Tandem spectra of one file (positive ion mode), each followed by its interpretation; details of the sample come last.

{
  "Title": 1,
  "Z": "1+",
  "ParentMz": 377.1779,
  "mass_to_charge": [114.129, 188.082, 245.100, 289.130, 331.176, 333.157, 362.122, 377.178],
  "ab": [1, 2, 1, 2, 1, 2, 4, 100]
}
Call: Composition C15H30NaO9+; not identified further. This ion alone may not settle the call. Retention 2.2 min.

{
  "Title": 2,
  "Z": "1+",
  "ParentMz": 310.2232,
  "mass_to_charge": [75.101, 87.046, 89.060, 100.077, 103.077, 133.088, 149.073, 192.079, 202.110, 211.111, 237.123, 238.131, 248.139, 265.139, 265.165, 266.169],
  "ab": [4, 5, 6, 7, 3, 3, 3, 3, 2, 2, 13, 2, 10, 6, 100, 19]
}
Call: Candidate ion formulas, none certain: C14H32NO6+ (score 0.14, explains 33%). Mass differences fit C2H7N to 265.165. Small ions: 89.060 C4H9O2+. Retention 2.2 min.

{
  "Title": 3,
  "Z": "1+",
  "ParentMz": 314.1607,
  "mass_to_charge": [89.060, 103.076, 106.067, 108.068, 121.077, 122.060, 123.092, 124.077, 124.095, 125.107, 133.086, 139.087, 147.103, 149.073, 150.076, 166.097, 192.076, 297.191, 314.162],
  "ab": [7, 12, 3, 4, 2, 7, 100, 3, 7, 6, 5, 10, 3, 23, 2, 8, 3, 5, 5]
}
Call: Tentative composition C16H20N5O2+. Retention 2.2 min.
Peaks: 103.076 = C5H11O2+; 122.060 = C7H8NO+; 123.092 = C7H11N2+; 125.107 = C7H13N2+; 139.087 = C7H11N2O+; 166.097 = C8H12N3O+; 314.162 = C16H20N5O2+ precursor

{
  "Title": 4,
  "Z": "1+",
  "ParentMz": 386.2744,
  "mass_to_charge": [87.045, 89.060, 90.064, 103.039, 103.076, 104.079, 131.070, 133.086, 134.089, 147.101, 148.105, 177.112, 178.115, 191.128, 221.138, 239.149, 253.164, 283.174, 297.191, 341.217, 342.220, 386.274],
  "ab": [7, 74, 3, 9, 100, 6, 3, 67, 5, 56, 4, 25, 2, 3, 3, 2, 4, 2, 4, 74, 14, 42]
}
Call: Tentative composition C17H40NO8+. Retention 2.2 min.
Peaks: 87.045 = C4H7O2+; 89.060 = C4H9O2+; 103.039 = C4H7O3+; 103.076 = C5H11O2+; 147.101 = C7H15O3+; 177.112 = C8H17O4+; 297.191 = C13H29O7+ loss of C4H11NO; 341.217 = C15H33O8+ loss of C2H7N; 386.274 = C17H40NO8+ precursor

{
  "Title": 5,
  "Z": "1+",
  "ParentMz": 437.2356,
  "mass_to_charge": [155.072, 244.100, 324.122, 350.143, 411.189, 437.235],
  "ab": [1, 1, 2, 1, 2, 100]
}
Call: Composition C18H38NaO10+; not identified further. This ion alone may not settle the call. Retention 2.3 min.

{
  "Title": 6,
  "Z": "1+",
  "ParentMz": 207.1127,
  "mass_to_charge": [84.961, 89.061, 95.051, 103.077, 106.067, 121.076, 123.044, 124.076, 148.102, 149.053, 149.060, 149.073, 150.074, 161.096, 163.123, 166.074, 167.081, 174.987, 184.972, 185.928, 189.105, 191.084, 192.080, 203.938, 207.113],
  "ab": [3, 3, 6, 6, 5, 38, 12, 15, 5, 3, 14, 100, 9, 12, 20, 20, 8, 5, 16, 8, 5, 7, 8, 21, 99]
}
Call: Composition C11H15N2O2+; not identified further. A better scan would help confirm this. Retention 2.3 min.

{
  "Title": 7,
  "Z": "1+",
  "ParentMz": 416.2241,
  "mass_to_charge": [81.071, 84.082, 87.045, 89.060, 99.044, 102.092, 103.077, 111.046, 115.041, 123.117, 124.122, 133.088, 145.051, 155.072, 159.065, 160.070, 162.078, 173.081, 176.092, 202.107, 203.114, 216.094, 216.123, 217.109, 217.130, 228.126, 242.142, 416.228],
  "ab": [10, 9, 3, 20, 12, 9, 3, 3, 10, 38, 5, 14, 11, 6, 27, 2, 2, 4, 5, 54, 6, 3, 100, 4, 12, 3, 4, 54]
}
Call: Small ions: 123.117 C9H15+, 102.092 C5H12NO+, 99.044 C5H7O2+, 89.060 C4H9O2+. Often a marker: 89.060 (polyethylene glycol unit); isomers are possible. Retention 2.3 min.

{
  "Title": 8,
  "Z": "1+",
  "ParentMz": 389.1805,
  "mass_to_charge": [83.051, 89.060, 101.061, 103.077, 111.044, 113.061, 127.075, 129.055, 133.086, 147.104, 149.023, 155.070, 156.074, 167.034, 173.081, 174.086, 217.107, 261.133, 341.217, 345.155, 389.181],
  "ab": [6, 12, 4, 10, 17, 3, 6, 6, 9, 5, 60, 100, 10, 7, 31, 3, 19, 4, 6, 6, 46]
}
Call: [M+H]+ of C18H28O9; best candidate, uncertain: 1,4,7,14,17-pentaoxacyclotricosane-8,13,18,23-tetrone, O=C1CCCCC(=O)OCCOC(=O)CCCCC(=O)OCCOCCO1. Retention 2.3 min.
Possible structures for C18H28O9 [M+H]+ (probability): 1,4,7,14,17-pentaoxacyclotricosane-8,13,18,23-tetrone, O=C1CCCCC(=O)OCCOC(=O)CCCCC(=O)OCCOCCO1, p=0.64; something else, p=0.36
Peaks: 89.060 = C4H9O2+; 111.044 = C6H7O2+; 127.075 = C7H11O2+; 129.055 = C6H9O3+; 149.023 = C8H5O3+; 167.034 = C8H7O4+; 173.081 = C8H13O4+; 217.107 = C10H17O5+; 261.133 = C12H21O6+; 345.155 = C16H25O8+ loss of C2H4O; 389.181 = C18H29O9+ precursor

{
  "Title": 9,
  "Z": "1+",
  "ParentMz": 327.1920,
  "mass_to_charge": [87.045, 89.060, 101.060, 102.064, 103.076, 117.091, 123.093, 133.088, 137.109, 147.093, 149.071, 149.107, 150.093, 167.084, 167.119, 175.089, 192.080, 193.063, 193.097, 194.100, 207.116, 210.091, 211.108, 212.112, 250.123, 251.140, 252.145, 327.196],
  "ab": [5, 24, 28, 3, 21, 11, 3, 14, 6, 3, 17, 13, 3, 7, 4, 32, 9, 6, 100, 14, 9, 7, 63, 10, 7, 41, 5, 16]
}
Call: Tentative composition C14H32O6P+. The call may need more than this one scan. Retention 2.3 min.

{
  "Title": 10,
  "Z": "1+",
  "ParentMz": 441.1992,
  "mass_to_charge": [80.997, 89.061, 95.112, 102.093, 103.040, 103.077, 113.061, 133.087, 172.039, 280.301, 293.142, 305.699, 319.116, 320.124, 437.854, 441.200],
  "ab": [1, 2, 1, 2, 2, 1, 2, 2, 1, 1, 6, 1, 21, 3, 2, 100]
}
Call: Tentative composition C23H26N6NaO2+. This ion alone may not settle the call. Retention 2.3 min.
Peaks: 80.997 = C4HO2+; 113.061 = C6H9O2+; 172.039 = C10H6NO2+; 293.142 = C19H19NO2+•; 319.116 = C16H16N4NaO2+; 320.124 = C16H17N4NaO2+•; 441.200 = C23H26N6NaO2+ precursor

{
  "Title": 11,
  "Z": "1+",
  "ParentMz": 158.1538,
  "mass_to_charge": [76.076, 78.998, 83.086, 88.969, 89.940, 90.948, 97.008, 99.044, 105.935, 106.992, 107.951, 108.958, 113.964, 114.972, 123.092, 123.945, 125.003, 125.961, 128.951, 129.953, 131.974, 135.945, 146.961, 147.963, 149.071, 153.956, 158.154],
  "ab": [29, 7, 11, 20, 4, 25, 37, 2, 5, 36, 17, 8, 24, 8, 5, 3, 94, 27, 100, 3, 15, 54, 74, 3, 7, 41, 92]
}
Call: C9H20NO+; most likely C9H19NO as [M+H]+. No structure assigned. Some main peaks are unassigned, so the spectrum may be mixed. Retention 2.3 min.

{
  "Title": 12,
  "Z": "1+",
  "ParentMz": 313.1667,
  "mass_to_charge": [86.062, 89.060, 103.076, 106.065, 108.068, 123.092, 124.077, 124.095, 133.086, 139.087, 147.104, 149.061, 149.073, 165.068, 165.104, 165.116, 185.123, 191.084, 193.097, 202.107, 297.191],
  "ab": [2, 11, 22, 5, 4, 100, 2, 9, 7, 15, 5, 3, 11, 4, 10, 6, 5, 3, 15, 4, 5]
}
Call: Small ions: 123.092 C7H11N2+, 103.076 C5H11O2+, 89.060 C4H9O2+. Retention 2.3 min.

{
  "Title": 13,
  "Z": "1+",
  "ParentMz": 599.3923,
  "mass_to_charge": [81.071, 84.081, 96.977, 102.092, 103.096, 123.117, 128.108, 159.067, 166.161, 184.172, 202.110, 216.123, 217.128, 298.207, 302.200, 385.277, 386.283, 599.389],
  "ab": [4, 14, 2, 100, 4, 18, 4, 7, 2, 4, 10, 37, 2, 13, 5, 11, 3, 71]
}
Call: Small ions: 123.117 C9H15+, 102.092 C5H12NO+, 84.081 C5H10N+. Retention 2.3 min.

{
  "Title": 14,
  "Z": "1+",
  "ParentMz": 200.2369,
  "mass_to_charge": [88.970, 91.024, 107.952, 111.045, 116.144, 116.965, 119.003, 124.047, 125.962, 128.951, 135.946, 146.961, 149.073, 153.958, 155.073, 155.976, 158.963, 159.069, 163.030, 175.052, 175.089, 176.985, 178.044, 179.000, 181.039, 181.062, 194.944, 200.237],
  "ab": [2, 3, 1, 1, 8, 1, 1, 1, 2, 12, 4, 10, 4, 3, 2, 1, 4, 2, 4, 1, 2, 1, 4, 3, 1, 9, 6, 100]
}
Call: Tentative composition C13H30N+. Retention 2.3 min.

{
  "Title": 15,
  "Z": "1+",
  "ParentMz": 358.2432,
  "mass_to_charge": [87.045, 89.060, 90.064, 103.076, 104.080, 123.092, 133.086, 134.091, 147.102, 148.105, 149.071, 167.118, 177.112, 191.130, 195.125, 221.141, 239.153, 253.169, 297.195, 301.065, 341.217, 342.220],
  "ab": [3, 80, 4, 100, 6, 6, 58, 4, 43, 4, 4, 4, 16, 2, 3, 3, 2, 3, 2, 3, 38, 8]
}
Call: [M+NH4]+ of C15H32O8, probably COCCOCCOCCOCCOCCOCCOCCO. Class: Organooxygen compounds. Retention 2.4 min.
Possible structures for C15H32O8 [M+NH4]+ (probability): COCCOCCOCCOCCOCCOCCOCCO, p=0.76; something else, p=0.24
Peaks: 89.060 = C4H9O2+; 103.076 = C5H11O2+ from *CCOCCOC; 147.102 = C7H15O3+ from *CCOCCOCCOC; 177.112 = C8H17O4+; 341.217 = C15H33O8+ loss of NH3

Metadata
Sample origin: Homo sapiens
Instrument: Q Exactive
Study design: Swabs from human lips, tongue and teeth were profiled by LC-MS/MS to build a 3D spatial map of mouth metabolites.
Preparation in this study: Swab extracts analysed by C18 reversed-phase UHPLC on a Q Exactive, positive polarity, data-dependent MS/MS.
Material: mouth swab
Method: C18 RP-UHPLC, Q Exactive, positive mode
Title: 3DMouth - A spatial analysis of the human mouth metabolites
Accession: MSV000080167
